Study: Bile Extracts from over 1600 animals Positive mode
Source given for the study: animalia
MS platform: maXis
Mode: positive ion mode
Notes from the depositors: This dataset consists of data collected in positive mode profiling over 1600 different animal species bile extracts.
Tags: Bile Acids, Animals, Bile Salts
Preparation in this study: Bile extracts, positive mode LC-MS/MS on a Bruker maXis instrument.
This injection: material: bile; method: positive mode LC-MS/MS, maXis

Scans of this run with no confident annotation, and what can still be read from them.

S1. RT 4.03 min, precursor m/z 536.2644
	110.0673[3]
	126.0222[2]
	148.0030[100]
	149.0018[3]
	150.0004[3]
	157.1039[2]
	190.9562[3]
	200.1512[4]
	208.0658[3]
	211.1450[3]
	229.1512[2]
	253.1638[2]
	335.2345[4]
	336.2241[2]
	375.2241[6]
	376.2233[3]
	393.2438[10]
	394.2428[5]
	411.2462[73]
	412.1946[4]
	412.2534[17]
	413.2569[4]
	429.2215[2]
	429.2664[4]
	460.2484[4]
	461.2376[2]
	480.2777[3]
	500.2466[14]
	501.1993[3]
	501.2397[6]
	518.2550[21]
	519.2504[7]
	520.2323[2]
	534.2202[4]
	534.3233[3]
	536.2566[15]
[M+Na]+ of C26H43NO7S; a weak lead is CC(CCC(=O)NCCS(=O)(=O)O)C1CCC2C3C(O)CC4CC(O)CCC4(C)C3CC(=O)C12C or something close to it. Likely class: Steroids and steroid derivatives.
Fragment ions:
  m/z 394.2428 C22H36NO3S+
  m/z 411.2462 C24H36NaO4+
  m/z 412.2534 C22H38NO4S+
  m/z 518.2550 C26H41NNaO6S+

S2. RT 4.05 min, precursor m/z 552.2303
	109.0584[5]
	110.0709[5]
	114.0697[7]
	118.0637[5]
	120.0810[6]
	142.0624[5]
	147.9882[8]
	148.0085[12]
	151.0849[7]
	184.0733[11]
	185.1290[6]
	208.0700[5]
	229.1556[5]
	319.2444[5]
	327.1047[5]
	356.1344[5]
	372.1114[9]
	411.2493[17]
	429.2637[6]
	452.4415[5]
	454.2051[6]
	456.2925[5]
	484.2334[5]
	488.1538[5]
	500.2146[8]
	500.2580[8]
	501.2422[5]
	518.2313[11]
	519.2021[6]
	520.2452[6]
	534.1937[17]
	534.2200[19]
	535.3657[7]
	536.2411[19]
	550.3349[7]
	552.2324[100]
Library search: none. No confident formula. Losses from the precursor: H2O to 534.2200. Small ions: 120.0810 C8H10N+. Commonly read as 120.0810 (phenylalanine immonium), though other structures fit.

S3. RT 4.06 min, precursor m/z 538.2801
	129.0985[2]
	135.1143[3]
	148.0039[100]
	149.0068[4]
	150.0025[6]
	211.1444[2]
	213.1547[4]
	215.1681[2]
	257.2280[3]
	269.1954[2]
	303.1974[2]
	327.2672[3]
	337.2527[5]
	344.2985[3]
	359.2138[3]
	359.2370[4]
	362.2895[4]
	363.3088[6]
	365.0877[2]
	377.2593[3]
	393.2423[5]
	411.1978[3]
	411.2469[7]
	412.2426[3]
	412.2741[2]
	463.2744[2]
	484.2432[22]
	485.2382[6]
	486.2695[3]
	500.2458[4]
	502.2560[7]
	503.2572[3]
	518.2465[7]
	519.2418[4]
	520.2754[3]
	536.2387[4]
[M+Na]+ of C26H45NO7S; a weak lead is Taurocholic acid, CC(CCC(=O)NCCS(=O)(=O)O)C1CCC2C3C(O)CC4CC(O)CCC4(C)C3CC(O)C12C or something close to it. Likely class: Steroids and steroid derivatives.
Fragment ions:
  m/z 150.0025 C3H4NO6+
Candidates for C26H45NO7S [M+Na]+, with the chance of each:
  taurohyocholic acid, CC(CCC(=O)NCCS(=O)(=O)O)C1CCC2C3C(O)C(O)C4CC(O)CCC4(C)C3CCC12C: 10%
  CC(CC(O)C(=O)NCCS(=O)(=O)O)C1CCC2C3C(O)CC4CC(O)CCC4(C)C3CCC12C: 7%
  Taurocholic acid, CC(CCC(=O)NCCS(=O)(=O)O)C1CCC2C3C(O)CC4CC(O)CCC4(C)C3CC(O)C12C: 5%
  CC(CCC(=O)NCCS(=O)(=O)O)C1CCC2C3(O)CCC4CC(O)CCC4(C)C3CC(O)C12C: 5%
  other: 73%

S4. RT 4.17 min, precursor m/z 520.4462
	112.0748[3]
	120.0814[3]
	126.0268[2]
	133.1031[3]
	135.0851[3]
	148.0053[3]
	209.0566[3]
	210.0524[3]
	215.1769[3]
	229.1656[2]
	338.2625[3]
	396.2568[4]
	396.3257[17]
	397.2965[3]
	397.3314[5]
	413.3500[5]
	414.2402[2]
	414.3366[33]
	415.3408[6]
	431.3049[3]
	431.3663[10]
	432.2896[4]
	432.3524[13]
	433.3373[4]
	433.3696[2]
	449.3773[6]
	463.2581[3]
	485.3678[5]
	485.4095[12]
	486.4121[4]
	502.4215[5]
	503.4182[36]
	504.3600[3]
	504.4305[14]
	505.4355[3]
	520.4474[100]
Ion C31H58N3O3+, likely [M+H]+ of C31H57N3O3; structure open.
Fragment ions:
  m/z 112.0748 C6H10NO+
  m/z 120.0814 C8H10N+
  m/z 431.3663 C27H47N2O2+
  m/z 432.3524 C26H46N3O2+
  m/z 433.3373 C26H45N2O3+
  m/z 485.4095 C31H53N2O2+
  m/z 503.4182 C31H55N2O3+
  m/z 520.4474 precursor

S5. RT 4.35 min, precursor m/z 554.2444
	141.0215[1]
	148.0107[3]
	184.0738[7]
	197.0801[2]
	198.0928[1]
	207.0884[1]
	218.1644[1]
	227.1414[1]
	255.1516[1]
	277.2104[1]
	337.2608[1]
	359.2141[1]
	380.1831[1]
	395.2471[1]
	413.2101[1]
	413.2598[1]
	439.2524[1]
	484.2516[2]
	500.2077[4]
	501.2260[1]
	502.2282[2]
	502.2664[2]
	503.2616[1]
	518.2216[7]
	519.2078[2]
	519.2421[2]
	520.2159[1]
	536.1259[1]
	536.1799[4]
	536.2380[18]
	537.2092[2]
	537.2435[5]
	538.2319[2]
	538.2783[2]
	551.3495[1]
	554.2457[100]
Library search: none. No confident formula. Losses from the precursor: H2O to 536.2380, 2 H2O to 518.2216.

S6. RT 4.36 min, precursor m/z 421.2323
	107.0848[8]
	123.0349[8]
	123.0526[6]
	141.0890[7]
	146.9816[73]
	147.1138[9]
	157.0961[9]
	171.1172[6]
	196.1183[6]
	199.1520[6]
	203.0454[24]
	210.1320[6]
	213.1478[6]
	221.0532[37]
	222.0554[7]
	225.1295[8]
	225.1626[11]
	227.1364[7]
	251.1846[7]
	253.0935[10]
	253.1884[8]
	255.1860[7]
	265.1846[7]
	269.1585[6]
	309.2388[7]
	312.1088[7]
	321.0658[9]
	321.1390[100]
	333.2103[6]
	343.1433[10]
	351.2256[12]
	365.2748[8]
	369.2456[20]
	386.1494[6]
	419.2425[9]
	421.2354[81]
Ion formula C18H39NaO7P+; adduct and structure open.

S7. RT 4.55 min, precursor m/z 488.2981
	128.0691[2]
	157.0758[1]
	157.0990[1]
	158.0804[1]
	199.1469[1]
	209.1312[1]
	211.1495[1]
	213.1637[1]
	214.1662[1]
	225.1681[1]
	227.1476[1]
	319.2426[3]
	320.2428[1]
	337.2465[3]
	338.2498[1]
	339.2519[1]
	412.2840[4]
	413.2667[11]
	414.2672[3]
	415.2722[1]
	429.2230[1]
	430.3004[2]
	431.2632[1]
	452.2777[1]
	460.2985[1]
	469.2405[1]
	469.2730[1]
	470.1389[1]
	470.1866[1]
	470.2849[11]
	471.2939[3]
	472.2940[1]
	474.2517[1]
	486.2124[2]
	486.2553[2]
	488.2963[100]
Tentatively glycocholic acid, CC(CCC(=O)NCC(=O)O)C1CCC2C3C(O)CC4CC(O)CCC4(C)C3CC(O)C12C (C26H43NO6, [M+Na]+). Likely class: Steroids and steroid derivatives.
Fragment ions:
  m/z 158.0804 C7H12NO3+
  m/z 211.1495 C16H19+
  m/z 213.1637 C16H21+
  m/z 319.2426 C24H31+
  m/z 320.2428 C16H34NO5+
  m/z 337.2465 C22H34NaO+
  m/z 429.2230 C23H34NaO6+
  m/z 460.2985 C25H43NNaO5+
  m/z 470.2849 C26H41NNaO5+
  m/z 488.2963 precursor
Candidates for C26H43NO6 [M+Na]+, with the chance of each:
  glycocholic acid, CC(CCC(=O)NCC(=O)O)C1CCC2C3C(O)CC4CC(O)CCC4(C)C3CC(O)C12C: 60%
  CC(CCC(=O)NCC(=O)O)C1CCC2C3(O)CCC4CC(O)CCC4(C)C3CC(O)C12C: 4%
  other: 36%

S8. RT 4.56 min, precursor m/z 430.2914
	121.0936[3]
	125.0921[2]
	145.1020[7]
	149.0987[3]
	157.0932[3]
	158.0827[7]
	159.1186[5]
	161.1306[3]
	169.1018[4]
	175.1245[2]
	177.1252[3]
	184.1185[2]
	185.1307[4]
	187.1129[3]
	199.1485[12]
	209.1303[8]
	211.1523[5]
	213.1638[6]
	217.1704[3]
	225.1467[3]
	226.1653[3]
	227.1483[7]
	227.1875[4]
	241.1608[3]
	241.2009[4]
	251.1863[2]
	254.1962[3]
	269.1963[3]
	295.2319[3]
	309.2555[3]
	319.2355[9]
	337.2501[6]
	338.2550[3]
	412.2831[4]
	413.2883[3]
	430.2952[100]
Best ion formula, uncertain: C26H40NO4+.
Fragment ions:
  m/z 145.1020 C11H13+
  m/z 161.1306 C12H17+
  m/z 169.1018 C13H13+
  m/z 177.1252 C12H17O+
  m/z 185.1307 C14H17+
  m/z 187.1129 C13H15O+
  m/z 199.1485 C15H19+
  m/z 209.1303 C16H17+
  m/z 213.1638 C16H21+
  m/z 225.1467 C13H21O3+
  m/z 309.2555 C23H33+
  m/z 337.2501 C24H33O+
  m/z 412.2831 C26H38NO3+
  m/z 430.2952 precursor

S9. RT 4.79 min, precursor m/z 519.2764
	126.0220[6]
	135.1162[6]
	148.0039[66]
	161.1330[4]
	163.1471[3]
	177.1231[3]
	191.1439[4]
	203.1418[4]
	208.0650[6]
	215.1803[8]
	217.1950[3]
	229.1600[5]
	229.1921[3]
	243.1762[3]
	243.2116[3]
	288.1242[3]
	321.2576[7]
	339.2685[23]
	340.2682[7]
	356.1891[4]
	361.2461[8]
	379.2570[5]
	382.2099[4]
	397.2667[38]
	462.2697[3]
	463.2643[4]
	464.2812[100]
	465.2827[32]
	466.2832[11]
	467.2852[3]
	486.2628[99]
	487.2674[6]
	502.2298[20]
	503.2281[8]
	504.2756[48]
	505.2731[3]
Best ion formula, uncertain: C27H44NaO6S+. This ion alone may not settle the call. Some main peaks are unassigned, so the spectrum may be mixed.

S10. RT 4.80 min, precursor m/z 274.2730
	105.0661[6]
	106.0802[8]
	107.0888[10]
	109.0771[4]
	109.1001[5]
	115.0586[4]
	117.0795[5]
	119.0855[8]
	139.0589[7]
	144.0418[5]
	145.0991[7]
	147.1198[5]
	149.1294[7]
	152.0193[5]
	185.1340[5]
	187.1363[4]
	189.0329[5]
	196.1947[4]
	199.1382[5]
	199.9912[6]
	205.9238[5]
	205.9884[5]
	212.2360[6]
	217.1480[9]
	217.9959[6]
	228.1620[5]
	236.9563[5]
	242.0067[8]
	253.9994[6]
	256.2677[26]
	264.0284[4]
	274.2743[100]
Ion formula C16H36NO2+; adduct and structure open. This scan alone may not settle the call.

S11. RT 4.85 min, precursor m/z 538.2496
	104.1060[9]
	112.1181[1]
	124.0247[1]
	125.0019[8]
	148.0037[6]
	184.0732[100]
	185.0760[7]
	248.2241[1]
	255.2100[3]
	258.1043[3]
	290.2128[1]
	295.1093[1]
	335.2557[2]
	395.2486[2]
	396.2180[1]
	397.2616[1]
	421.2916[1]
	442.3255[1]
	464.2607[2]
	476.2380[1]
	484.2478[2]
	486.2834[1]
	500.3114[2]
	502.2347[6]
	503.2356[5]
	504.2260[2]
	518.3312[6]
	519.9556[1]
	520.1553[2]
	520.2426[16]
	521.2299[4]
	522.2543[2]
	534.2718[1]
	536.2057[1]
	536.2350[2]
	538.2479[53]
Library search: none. Tentative formulas, best first: C26H42ClNNaO7+ (score 0.21, explains 89%). Losses from the precursor: H2O to 520.2426. Small ions: 104.1060 C5H14NO+.

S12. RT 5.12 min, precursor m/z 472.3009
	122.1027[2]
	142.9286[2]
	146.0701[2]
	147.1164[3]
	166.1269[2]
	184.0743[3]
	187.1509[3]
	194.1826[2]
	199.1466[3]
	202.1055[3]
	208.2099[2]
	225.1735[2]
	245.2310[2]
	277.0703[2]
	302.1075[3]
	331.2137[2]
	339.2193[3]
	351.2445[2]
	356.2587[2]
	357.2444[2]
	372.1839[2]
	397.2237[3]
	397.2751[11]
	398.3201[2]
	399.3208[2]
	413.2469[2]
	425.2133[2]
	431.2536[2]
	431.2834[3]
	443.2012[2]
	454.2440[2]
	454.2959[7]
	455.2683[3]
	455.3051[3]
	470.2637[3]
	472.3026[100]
[M+Na]+ of C26H43NO5; a weak lead is glycodeoxycholic acid, CC(CCC(=O)NCC(=O)O)C1CCC2C3CCC4CC(O)CCC4(C)C3CC(O)C12C or something close to it.

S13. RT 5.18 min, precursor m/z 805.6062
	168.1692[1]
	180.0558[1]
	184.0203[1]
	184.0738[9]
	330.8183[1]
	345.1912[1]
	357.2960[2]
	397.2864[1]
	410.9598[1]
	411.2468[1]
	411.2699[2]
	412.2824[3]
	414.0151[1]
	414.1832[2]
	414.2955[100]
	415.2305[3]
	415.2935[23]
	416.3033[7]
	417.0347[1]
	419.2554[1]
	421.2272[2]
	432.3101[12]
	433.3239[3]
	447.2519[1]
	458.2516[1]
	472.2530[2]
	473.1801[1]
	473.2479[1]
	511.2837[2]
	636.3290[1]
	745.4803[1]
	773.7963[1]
Best ion formula, uncertain: C48H82N2NaO6+.

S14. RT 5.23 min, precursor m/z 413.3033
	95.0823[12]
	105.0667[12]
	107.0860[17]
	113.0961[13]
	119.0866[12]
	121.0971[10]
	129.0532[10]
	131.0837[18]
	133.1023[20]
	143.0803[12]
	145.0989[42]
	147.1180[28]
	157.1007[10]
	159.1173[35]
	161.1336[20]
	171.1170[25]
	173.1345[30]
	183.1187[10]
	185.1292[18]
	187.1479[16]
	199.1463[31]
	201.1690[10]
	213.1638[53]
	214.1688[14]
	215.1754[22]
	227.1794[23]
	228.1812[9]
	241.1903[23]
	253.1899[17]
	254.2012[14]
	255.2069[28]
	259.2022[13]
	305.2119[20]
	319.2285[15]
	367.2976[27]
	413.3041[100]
Ion C27H41O3+, likely [M+H-2H2O]+ of C27H44O5; structure open. Likely class: Steroids and steroid derivatives.
Fragment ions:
  m/z 107.0860 C8H11+
  m/z 113.0961 C7H13O+
  m/z 119.0866 C9H11+
  m/z 129.0532 C6H9O3+
  m/z 131.0837 C10H11+
  m/z 133.1023 C10H13+
  m/z 147.1180 C11H15+
  m/z 157.1007 C12H13+
  m/z 159.1173 C12H15+
  m/z 161.1336 C12H17+
  m/z 171.1170 C13H15+
  m/z 187.1479 C14H19+
  m/z 199.1463 C15H19+
  m/z 213.1638 C16H21+
  m/z 227.1794 C17H23+
  m/z 259.2022 C18H27O+
  m/z 305.2119 C19H29O3+
  m/z 319.2285 C20H31O3+
  m/z 367.2976 C26H39O+
  m/z 413.3041 precursor

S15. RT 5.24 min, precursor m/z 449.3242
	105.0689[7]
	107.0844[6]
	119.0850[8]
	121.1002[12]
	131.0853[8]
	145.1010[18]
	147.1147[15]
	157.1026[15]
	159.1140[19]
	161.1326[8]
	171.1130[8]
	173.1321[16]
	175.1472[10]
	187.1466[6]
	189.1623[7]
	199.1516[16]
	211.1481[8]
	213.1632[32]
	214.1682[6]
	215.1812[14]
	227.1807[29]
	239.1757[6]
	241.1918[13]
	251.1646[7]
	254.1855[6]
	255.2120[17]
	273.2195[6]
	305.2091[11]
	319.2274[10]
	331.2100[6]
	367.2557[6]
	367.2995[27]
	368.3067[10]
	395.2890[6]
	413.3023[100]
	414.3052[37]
[M+H-H2O]+ of C27H46O6; probably CC(CCCC(CO)C(=O)O)C1CCC2C3C(O)CC4CC(O)CCC4(C)C3CC(O)C12C or a near isomer. Likely class: Steroids and steroid derivatives.
Fragment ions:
  m/z 105.0689 C8H9+
  m/z 107.0844 C8H11+
  m/z 119.0850 C9H11+
  m/z 121.1002 C9H13+
  m/z 131.0853 C10H11+
  m/z 145.1010 C11H13+
  m/z 147.1147 C11H15+
  m/z 161.1326 C12H17+
  m/z 173.1321 C13H17+
  m/z 175.1472 C13H19+
  m/z 187.1466 C14H19+
  m/z 189.1623 C14H21+
  m/z 211.1481 C16H19+
  m/z 213.1632 C16H21+
  m/z 215.1812 C16H23+
  m/z 227.1807 C17H23+
  m/z 241.1918 C18H25+
  m/z 251.1646 C15H23O3+
  m/z 255.2120 C19H27+
  m/z 273.2195 C19H29O+
  m/z 305.2091 C19H29O3+
  m/z 319.2274 C20H31O3+
  m/z 367.2995 C26H39O+
  m/z 395.2890 C27H39O2+
  m/z 413.3023 C27H41O3+

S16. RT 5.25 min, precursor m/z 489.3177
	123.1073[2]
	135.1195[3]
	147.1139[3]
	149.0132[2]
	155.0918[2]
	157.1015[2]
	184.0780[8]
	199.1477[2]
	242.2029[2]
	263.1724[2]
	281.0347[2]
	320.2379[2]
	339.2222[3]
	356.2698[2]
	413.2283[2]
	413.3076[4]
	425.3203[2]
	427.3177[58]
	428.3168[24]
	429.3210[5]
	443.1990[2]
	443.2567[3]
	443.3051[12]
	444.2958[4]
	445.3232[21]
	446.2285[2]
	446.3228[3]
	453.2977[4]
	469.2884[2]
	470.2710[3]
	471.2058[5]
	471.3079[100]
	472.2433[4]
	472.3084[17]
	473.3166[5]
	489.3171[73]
Ion C27H46NaO6+, likely [M+Na]+ of C27H46O6; structure open. Likely class: Steroids and steroid derivatives.
Fragment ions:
  m/z 427.3177 C26H44NaO3+
  m/z 445.3232 C26H46NaO4+
  m/z 471.3079 C27H44NaO5+
  m/z 489.3171 precursor
Candidates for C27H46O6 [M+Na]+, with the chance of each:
  CC(CCC(O)C(C)C(=O)O)C1CCC2C3C(O)CC4CC(O)CCC4(C)C3CC(O)C12C: 7%
  CC(CCCC(C)(O)C(=O)O)C1CCC2C3C(O)CC4CC(O)CCC4(C)C3CC(O)C12C: 5%
  other: 88%
